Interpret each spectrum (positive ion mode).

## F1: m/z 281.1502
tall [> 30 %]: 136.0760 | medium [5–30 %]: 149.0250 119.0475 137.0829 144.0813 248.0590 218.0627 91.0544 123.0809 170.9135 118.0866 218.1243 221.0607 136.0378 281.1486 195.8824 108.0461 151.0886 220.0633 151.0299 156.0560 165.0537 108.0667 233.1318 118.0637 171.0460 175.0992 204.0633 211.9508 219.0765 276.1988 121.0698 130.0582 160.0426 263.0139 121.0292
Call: C14H21N2O4+; most likely C14H20N2O4 as [M+H]+. No structure assigned. This scan alone may not settle the call. RT 0.8 min.
Fragment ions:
  91.0544 = C7H7+
  108.0461 = C6H6NO+
  108.0667 = C3H10NO3+
  118.0866 = C5H12NO2+
  119.0475 = C3H7N2O3+
  121.0292 = C7H5O2+
  123.0809 = C8H11O+
  136.0760 = C8H10NO+
  137.0829 = C5H13O4+
  144.0813 = C10H10N+
  149.0250 = C8H5O3+
  151.0886 = C8H11N2O+
  165.0537 = C9H9O3+
  171.0460 = C11H7O2+
  219.0765 = C11H11N2O3+ (C3H10O lost)
  233.1318 = C13H17N2O2+ (CH4O2 lost)
  281.1486 = C14H21N2O4+ (precursor)

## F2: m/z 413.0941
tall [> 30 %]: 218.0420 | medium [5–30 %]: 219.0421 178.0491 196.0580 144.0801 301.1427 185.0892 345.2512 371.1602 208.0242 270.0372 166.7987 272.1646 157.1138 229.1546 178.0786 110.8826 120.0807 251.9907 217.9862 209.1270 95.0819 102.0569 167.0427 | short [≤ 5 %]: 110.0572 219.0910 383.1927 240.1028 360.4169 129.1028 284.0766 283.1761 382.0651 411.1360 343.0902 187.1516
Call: [2M+Na]+ of C9H9NO4, probably N-Acetyl Mesalazine, CC(=O)Nc1ccc(O)c(C(=O)O)c1. This ion alone may not settle the call. RT 2.1 min.
Fragment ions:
  102.0569 = C4H8NO2+
  110.0572 = C4H9NNaO+
  129.1028 = C6H13N2O+
  167.0427 = C5H8N2NaO3+
  196.0580 = C7H11NNaO4+
  218.0420 = C9H9NNaO4+
  270.0372 = C12H9NNaO5+

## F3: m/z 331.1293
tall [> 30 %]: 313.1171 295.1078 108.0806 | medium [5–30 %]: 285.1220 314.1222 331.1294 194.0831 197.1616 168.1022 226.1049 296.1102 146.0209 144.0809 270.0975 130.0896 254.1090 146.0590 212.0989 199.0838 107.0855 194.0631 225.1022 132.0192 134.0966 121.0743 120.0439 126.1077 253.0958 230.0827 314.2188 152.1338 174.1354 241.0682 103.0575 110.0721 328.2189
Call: C17H19N2O5+; most likely C17H18N2O5 as [M+H]+. No structure assigned. This scan alone may not settle the call. RT 4.1 min.
Fragment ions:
  107.0855 = C8H11+
  108.0806 = C7H10N+
  120.0439 = C7H6NO+
  134.0966 = C9H12N+
  144.0809 = C10H10N+
  146.0590 = C9H8NO+
  168.1022 = C9H14NO2+
  194.0631 = C13H8NO+
  194.0831 = C10H12NO3+
  225.1022 = C14H13N2O+
  230.0827 = C13H12NO3+
  285.1220 = C16H17N2O3+ (CH2O2 lost)
  295.1078 = C17H15N2O3+ (2 H2O lost)
  313.1171 = C17H17N2O4+ (H2O lost)
  331.1294 = C17H19N2O5+ (precursor)

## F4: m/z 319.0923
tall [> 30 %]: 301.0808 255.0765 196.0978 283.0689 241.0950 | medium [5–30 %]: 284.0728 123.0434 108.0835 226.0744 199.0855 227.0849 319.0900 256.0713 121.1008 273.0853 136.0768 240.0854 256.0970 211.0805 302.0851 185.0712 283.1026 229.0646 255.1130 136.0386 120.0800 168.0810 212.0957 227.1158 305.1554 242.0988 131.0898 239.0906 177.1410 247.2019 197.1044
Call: Tentative composition C15H15N2O6+. This scan alone may not settle the call. RT 4.2 min.
Fragment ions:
  120.0800 = C8H10N+
  123.0434 = C7H7O2+
  136.0386 = C7H6NO2+
  136.0768 = C8H10NO+
  168.0810 = C12H10N+
  185.0712 = C11H9N2O+
  227.0849 = C13H11N2O2+ (C2H4O4 lost)
  229.0646 = C12H9N2O3+ (C3H6O3 lost)
  255.0765 = C14H11N2O3+ (CH2O2 + H2O lost)
  273.0853 = C14H13N2O4+ (CH2O2 lost)
  301.0808 = C15H13N2O5+ (H2O lost)

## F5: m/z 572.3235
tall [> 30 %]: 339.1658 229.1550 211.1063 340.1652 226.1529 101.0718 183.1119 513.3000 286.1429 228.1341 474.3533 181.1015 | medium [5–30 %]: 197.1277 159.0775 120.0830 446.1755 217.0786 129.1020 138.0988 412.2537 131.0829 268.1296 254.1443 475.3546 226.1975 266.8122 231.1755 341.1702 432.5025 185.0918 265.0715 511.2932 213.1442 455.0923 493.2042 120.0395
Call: Neutral losses: H3PO4 to 474.3533. Low-mass fragments fit 101.0718 C4H9N2O+. No confident formula. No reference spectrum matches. RT 4.4 min.

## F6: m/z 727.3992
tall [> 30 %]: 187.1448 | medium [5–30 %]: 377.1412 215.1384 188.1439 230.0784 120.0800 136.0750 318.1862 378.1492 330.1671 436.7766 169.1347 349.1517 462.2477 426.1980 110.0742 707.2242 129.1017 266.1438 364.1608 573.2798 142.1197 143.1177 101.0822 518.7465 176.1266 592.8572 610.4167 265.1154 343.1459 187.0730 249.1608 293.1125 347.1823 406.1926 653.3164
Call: No confident formula. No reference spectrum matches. RT 5.2 min.

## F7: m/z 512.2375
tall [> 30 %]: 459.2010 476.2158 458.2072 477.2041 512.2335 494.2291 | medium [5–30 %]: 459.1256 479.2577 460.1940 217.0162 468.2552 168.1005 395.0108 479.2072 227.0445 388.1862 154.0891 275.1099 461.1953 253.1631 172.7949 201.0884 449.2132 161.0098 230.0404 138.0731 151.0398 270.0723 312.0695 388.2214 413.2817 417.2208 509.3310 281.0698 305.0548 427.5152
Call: Neutral losses: H2O to 494.2291, H2O + NH3 to 477.2041, 2 H2O to 476.2158, 3 H2O to 458.2072. Ranked ion formulas (unconfirmed): C27H34N3O7+ (83% of fragment height). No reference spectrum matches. RT 5.5 min.

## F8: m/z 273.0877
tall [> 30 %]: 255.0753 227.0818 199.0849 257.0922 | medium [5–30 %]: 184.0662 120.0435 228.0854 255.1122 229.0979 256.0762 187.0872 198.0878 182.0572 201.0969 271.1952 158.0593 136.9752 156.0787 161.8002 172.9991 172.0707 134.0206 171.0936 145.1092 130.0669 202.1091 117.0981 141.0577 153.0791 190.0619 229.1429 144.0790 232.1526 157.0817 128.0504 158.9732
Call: Tentative composition C14H13N2O4+. RT 5.6 min.

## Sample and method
Sample origin: Homo sapiens
Instrument: maXis
Study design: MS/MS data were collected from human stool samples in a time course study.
This injection: material: stool; method: maXis instrument, MS/MS
Data set: Human Stool Study from Human Stool
Repository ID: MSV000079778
